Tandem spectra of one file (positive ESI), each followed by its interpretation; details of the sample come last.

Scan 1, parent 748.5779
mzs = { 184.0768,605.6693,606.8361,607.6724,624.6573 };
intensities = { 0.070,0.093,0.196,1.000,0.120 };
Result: Ion formula probably C41H81NO8P+. The selected precursor is its M+2 isotope peak. RT 1350 s.

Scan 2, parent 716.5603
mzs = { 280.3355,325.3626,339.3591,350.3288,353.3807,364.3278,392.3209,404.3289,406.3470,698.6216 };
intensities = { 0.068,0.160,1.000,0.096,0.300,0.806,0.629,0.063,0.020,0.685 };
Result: Ion formula probably C40H79NO7P+. RT 1356 s.

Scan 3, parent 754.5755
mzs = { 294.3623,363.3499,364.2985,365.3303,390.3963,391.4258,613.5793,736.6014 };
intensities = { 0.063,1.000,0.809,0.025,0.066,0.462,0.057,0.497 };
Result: Ion formula probably C43H81NO7P+. A better scan would help confirm this. RT 1356 s.
Annotated peaks: 364.2985 C19H43NO3P+

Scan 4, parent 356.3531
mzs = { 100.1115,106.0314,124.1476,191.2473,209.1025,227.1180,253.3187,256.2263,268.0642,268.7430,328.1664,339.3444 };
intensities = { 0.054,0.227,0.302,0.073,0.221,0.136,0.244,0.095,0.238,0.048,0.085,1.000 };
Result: Ion formula probably C22H46NO2+. Much of the strong signal is not assigned to this ion. RT 1357 s.

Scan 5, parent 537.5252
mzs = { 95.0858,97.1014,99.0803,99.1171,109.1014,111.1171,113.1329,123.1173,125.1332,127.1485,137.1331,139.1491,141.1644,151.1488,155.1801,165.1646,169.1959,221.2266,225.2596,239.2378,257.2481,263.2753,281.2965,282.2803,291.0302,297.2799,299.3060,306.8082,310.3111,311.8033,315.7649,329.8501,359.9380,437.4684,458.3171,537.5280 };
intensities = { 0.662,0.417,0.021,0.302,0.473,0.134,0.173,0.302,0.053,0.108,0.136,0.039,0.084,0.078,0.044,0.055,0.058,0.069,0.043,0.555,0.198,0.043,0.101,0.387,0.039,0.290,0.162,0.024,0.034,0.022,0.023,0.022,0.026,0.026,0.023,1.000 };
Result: Candidate ion formulas, none certain: C35H69O3+, score 0.77. The first would be C35H68O3 as [M+H]+. If C35H69O3+: assigned ions: 297.2799 C19H37O2+, 257.2481 C16H33O2+, 239.2378 C16H31O+, 221.2266 C16H29+, 169.1959 C12H25+, 165.1646 C12H21+, 155.1801 C11H23+, 151.1488 C11H19+, 141.1644 C10H21+, 139.1491 C10H19+, 137.1331 C10H17+, 127.1485 C9H19+, 125.1332 C9H17+, 123.1173 C9H15+, 113.1329 C8H17+, 111.1171 C8H15+, 109.1014 C8H13+, 99.1171 C7H15+, 97.1014 C7H13+, 95.0858 C7H11+. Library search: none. RT 1361 s.

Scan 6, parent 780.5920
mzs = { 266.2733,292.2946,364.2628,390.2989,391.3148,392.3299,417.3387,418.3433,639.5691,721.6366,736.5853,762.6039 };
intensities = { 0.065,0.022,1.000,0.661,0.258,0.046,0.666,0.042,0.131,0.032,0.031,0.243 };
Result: Tentatively the lipid PE O-40:5 (C45H82NO7P, [M+H]+). RT 1362 s.
Annotated peaks: 364.2628 C18H39NO4P+ | 392.3299 C21H47NO3P+ | 417.3387 C27H45O3+

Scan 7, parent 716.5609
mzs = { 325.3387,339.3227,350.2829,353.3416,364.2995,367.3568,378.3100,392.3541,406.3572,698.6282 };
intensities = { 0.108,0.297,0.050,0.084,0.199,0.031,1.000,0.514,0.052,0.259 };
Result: Ion formula probably C40H79NO7P+. A better scan would help confirm this. RT 1364 s.

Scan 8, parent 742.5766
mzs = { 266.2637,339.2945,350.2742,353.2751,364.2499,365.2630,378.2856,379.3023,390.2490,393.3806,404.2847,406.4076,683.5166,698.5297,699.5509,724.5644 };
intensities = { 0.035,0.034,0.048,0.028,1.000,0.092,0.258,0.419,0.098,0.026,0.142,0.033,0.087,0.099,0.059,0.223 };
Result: Ion formula probably C42H81NO7P+. Likely class: Glycerophospholipids. RT 1367 s.
Annotated peaks: 364.2499 C21H34NO4+ | 724.5644 C42H79NO6P+ loss of H2O

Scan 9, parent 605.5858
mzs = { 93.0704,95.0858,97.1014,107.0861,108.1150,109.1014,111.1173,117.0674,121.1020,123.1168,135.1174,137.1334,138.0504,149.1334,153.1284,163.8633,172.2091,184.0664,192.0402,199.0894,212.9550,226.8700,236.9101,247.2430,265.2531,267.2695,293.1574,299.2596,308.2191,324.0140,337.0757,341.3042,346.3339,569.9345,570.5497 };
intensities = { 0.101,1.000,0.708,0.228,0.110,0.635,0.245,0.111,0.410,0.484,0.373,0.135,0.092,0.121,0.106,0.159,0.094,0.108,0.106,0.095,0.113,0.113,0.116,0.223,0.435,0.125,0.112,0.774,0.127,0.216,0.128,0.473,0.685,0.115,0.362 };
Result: Likely inorganic or metal-containing ion. A better scan would help confirm this. RT 1370 s.

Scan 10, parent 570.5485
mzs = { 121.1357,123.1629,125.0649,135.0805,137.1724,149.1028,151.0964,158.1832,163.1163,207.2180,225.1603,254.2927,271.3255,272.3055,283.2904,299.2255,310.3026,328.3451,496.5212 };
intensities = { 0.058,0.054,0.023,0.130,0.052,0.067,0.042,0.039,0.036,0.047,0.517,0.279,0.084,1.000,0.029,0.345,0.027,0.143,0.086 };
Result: Ion formula probably C35H72NO4+. A better scan would help confirm this. Much of the strong signal is not assigned to this ion. RT 1371 s.

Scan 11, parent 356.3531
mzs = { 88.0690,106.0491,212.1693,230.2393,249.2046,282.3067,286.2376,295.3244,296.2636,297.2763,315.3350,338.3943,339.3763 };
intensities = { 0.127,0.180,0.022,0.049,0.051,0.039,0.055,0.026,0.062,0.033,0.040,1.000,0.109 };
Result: Ion formula probably C22H46NO2+. Much of the strong signal is not assigned to this ion. RT 1376 s.

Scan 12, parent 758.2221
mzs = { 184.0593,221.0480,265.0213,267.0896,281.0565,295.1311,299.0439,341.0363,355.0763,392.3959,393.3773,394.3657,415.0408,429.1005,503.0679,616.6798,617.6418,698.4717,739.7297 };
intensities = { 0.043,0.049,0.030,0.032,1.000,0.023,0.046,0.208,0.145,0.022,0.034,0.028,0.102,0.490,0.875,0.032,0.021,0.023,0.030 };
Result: Likely siloxane background ion. A better scan would help confirm this. RT 1381 s.

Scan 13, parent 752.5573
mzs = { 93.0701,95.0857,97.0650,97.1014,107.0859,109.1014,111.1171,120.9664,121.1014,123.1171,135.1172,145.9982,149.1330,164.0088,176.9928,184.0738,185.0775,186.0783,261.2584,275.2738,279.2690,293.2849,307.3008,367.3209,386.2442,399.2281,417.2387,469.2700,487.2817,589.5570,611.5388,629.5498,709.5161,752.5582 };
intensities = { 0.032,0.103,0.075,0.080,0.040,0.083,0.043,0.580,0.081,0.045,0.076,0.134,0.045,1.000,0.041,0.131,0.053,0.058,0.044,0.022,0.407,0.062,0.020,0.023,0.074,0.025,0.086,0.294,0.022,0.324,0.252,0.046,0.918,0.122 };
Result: Ion formula probably C41H80NNaO7P+. Likely class: Glycerophospholipids. A better scan would help confirm this. RT 1385 s.
Annotated peaks: 95.0857 C7H11+ | 97.0650 C6H9O+ | 97.1014 C7H13+ | 107.0859 C8H11+ | 109.1014 C8H13+ | 111.1171 C8H15+ | 121.1014 C9H13+ | 123.1171 C9H15+ | 135.1172 C10H15+ | 145.9982 C2H6NNaO3P+ | 149.1330 C11H17+ | 164.0088 C2H8NNaO4P+ | 176.9928 C3H7NaO5P+ | 261.2584 C19H33+ | 279.2690 C19H35O+ | 293.2849 C20H37O+ | 386.2442 C18H38NNaO4P+ | 417.2387 C19H39NaO6P+ | 469.2700 C23H43NaO6P+ | 589.5570 C39H73O3+ | 611.5388 C39H72NaO3+ | 629.5498 C39H74NaO4+ | 709.5161 C39H75NaO7P+ loss of C2H5N | 752.5582 C41H80NNaO7P+ precursor

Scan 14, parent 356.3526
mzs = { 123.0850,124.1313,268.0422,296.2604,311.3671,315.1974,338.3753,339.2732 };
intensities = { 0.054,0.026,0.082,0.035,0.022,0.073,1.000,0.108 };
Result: Ion formula probably C22H46NO2+. Much of the strong signal is not assigned to this ion. RT 1386 s.

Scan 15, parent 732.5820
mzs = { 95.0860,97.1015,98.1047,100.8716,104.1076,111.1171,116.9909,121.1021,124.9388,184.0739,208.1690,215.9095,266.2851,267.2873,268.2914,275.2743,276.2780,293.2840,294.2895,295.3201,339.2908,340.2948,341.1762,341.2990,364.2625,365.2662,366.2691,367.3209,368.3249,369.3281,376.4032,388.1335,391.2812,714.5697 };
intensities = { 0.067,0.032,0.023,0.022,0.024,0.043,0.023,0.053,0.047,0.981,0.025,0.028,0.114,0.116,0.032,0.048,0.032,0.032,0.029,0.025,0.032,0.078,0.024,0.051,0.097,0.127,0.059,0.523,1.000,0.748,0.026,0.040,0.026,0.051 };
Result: Ion formula probably C41H81NO7P+. The selected precursor is its M+2 isotope peak. RT 1386 s.

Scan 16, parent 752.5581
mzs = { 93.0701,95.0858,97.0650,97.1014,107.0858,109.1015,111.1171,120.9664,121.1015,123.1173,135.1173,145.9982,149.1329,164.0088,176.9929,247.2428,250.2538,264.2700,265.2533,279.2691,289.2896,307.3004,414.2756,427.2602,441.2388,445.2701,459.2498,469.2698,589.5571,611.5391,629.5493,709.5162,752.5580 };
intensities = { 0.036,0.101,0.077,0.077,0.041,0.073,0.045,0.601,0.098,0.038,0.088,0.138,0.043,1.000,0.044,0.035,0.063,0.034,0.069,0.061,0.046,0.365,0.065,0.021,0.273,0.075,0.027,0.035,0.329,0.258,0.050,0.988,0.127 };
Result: Likely formula C41H80NO7P ([M+Na]+, ion C41H80NNaO7P+). Likely class: Glycerophospholipids. A better scan would help confirm this. RT 1394 s.
Annotated peaks: 95.0858 C7H11+ | 97.0650 C6H9O+ | 97.1014 C7H13+ | 107.0858 C8H11+ | 109.1015 C8H13+ | 111.1171 C8H15+ | 121.1015 C9H13+ | 135.1173 C10H15+ | 145.9982 C2H6NNaO3P+ | 149.1329 C11H17+ | 164.0088 C2H8NNaO4P+ | 176.9929 C3H7NaO5P+ | 250.2538 C17H32N+ | 265.2533 C18H33O+ | 279.2691 C19H35O+ | 289.2896 C21H37+ | 307.3004 C21H39O+ | 414.2756 C20H42NNaO4P+ | 441.2388 C21H39NaO6P+ | 445.2701 C21H43NaO6P+ | 589.5571 C39H73O3+ | 611.5391 C39H72NaO3+ | 629.5493 C39H74NaO4+ | 709.5162 C39H75NaO7P+ loss of C2H5N | 752.5580 C41H80NNaO7P+ precursor

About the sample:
Species: Homo sapiens
Acquired on: LTQ Orbitrap Velos
Strain: HEK293T
Time: 48 h
Material: cells
Treatment: viral protein ORF3a plasmid
Study: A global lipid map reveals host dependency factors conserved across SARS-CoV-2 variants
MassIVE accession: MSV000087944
